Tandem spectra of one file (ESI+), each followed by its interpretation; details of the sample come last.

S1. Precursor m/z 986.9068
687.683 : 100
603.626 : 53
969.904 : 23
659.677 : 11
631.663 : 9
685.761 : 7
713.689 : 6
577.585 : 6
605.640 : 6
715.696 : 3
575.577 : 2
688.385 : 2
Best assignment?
Composition C63H120NO6+; not identified further. A better scan would help confirm this. Elutes at 4385 s.

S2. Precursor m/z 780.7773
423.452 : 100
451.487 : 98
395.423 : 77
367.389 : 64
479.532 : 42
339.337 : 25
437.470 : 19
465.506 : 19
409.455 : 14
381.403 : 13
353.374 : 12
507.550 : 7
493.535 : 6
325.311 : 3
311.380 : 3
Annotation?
Main product ions: 507.550 C35H71O+, 493.535 C34H69O+, 451.487 C31H63O+, 437.470 C30H61O+, 395.423 C27H55O+. Ion formula probably C50H102NO4+. Elutes at 4386 s.

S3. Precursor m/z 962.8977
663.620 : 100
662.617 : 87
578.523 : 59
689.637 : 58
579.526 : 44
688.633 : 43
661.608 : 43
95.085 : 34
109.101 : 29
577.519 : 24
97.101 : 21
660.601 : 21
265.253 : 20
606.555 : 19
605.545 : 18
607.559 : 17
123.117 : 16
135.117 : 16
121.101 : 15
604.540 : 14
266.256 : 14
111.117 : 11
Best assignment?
Ion formula probably C61H118NO6+. What was isolated is the M+2 isotope of that ion. Elutes at 4389 s.

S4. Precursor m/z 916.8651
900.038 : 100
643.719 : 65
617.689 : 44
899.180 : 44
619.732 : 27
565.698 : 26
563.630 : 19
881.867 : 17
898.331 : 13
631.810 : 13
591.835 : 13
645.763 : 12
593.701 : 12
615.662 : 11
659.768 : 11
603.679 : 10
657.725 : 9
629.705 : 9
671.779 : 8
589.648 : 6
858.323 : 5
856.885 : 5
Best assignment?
Ion formula probably C59H114NO5+. A better scan would help confirm this. Elutes at 4392 s.

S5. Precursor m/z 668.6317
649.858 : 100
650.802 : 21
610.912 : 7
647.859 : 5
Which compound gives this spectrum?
Composition C45H82NO2+; not identified further. A better scan would help confirm this. Elutes at 4394 s.

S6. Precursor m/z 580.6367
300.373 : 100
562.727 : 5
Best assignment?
Composition C39H82NO+; not identified further. A better scan would help confirm this. Some main peaks are unassigned, so the spectrum may be mixed. Elutes at 4394 s.

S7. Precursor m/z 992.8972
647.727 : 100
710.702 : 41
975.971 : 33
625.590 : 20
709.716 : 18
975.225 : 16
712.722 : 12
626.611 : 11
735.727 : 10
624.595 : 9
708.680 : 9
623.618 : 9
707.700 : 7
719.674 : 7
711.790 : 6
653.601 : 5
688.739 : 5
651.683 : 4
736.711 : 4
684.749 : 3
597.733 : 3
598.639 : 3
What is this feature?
Ion formula probably C65H118NO5+. A better scan would help confirm this. Elutes at 4398 s.

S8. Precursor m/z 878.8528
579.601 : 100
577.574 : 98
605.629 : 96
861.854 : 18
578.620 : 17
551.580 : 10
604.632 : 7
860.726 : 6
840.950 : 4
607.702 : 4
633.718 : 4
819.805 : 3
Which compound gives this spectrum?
Ion formula probably C56H112NO5+. A better scan would help confirm this. Elutes at 4401 s.

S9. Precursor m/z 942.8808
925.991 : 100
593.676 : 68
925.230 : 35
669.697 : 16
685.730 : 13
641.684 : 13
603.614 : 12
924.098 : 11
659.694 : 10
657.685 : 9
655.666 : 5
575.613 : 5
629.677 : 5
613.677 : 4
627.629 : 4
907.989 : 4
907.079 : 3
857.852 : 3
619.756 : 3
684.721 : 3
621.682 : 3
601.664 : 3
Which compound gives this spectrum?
Ion formula probably C61H116NO5+. A better scan would help confirm this. Elutes at 4404 s.

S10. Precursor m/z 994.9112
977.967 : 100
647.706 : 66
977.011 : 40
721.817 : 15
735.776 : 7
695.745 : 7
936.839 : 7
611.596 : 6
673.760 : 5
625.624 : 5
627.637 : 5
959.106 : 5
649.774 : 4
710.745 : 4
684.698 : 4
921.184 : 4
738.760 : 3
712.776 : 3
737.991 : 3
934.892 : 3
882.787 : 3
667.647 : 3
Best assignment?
Ion formula probably C65H120NO5+. Another ion of the same compound would help confirm this. Elutes at 4407 s.

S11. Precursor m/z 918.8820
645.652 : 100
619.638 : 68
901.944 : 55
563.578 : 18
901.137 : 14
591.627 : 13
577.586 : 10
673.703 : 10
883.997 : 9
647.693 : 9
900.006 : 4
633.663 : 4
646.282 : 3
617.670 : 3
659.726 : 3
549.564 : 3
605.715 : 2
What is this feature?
Ion formula probably C59H116NO5+. Elutes at 4408 s.

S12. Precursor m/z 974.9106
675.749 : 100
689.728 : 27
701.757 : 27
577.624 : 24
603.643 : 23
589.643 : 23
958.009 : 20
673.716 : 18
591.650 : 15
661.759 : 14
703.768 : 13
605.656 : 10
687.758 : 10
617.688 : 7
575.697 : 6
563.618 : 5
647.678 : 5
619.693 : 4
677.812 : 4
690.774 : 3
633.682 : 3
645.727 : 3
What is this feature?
Ion formula probably C62H120NO6+. A better scan would help confirm this. Elutes at 4409 s.

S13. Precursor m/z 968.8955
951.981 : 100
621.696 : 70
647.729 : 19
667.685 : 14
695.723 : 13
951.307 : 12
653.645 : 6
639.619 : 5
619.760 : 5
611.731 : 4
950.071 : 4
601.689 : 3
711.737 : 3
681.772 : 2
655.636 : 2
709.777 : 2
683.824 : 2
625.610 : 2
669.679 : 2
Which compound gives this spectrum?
Ion formula probably C63H118NO5+. A better scan would help confirm this. Elutes at 4410 s.

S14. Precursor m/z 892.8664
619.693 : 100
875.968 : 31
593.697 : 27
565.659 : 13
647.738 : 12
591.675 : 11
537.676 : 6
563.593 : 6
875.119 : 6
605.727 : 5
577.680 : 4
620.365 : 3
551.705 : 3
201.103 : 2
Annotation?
Ion formula probably C57H114NO5+. A better scan would help confirm this. Elutes at 4411 s.

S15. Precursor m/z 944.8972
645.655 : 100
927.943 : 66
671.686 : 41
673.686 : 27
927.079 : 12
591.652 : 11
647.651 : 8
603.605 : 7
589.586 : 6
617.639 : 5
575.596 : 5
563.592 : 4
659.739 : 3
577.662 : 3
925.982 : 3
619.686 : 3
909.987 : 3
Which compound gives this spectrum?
Fragment formulas: 673.686 C46H89O2+, 645.655 C44H85O2+, 603.605 C41H79O2+. Ion formula probably C61H118NO5+. Elutes at 4413 s.

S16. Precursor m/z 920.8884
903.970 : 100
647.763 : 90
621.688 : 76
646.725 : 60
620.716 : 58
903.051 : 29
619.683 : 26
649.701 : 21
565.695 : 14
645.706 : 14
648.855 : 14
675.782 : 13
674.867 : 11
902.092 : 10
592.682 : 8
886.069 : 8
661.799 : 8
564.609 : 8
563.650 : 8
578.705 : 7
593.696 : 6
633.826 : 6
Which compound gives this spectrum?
Ion formula probably C59H116NO5+. What was isolated is the M+2 isotope of that ion. Elutes at 4414 s.

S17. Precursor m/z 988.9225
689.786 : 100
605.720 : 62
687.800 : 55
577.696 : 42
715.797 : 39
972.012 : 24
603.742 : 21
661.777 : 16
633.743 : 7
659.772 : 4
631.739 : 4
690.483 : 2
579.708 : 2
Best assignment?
Ion formula probably C63H122NO6+. Elutes at 4416 s.

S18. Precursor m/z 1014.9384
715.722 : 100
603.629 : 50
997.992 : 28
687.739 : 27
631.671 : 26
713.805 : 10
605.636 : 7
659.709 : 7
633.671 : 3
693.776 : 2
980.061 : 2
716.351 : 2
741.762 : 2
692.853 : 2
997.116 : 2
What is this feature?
Fragment formulas: 687.739 C48H95O+, 659.709 C46H91O+. Ion formula probably C65H124NO6+. Elutes at 4418 s.

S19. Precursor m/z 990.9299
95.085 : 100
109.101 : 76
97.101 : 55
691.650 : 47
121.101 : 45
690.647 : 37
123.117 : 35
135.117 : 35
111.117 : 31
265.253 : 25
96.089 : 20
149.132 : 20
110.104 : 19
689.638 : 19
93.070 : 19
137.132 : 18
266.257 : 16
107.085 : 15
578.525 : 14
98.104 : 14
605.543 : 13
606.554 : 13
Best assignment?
Ion formula probably C63H122NO6+. What was isolated is the M+2 isotope of that ion. Elutes at 4419 s.

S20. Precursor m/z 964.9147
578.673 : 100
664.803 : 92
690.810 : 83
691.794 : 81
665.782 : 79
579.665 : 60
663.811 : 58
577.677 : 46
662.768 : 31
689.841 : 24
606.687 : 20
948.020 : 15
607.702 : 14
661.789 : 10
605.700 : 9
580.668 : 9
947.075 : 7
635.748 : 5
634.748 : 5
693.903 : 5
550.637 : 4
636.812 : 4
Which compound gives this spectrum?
Ion formula probably C61H120NO6+. What was isolated is the M+2 isotope of that ion. Elutes at 4424 s.

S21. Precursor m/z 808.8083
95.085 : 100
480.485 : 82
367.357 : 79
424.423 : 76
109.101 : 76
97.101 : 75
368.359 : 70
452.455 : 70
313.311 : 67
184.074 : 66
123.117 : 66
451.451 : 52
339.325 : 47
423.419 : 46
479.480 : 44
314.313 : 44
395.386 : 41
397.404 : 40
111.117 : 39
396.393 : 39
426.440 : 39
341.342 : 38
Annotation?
Small ions: 109.101 C8H13+, 97.101 C7H13+, 95.085 C7H11+. Elutes at 4424 s.

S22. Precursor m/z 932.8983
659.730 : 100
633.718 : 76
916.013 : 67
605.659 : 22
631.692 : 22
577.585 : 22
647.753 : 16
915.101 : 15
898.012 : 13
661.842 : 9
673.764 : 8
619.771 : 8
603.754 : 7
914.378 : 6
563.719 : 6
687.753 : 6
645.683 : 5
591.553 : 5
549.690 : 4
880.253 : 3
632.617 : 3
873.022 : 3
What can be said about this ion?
Ion formula probably C60H118NO5+. A better scan would help confirm this. Elutes at 4429 s.

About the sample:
Organism: Homo sapiens
Acquired on: LTQ Orbitrap Velos
Study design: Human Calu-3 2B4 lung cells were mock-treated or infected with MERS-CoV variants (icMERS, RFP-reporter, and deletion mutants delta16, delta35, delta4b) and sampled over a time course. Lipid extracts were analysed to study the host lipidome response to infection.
Sample metadata: treatment: MERS-CoV expressing RFP infection; material: Calu-3 2B4 cells; method: lipidomics, positive mode; time: 18 hours
Title: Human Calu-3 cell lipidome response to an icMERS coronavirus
